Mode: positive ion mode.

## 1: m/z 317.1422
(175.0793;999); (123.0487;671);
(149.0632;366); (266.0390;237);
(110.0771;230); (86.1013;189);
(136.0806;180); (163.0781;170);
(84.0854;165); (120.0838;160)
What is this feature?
Composition C18H21O5+; not identified further. A better scan would help confirm this. Much of the strong signal is not assigned to this ion. RT = 3.2 min

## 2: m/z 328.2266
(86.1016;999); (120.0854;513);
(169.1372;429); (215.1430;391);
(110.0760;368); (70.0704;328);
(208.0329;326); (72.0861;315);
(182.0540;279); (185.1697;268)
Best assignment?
Best ion formula, uncertain: C16H30N3O4+. A better scan would help confirm this. Much of the strong signal is not assigned to this ion. RT = 3.2 min

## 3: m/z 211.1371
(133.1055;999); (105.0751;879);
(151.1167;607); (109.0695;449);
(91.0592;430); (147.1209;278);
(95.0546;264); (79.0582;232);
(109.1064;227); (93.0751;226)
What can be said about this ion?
Mass differences fit C2H4O2 to 151.1167, CH2O2 + H2O to 147.1209. No formula scored well. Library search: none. RT = 3.2 min

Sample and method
Species: Mus musculus
Instrument: impact
Run details: treatment: Trypanosoma cruzi infection (CL+Luc); extract: 50% methanol; latitude and longitude as deposited: 32.84 N, 117.26 W; time: day 49 post-infection; infection phase: post; health: Chagas disease (infected); method: LC-MS C18 positive ESI, maXis Impact; material: feces
Repository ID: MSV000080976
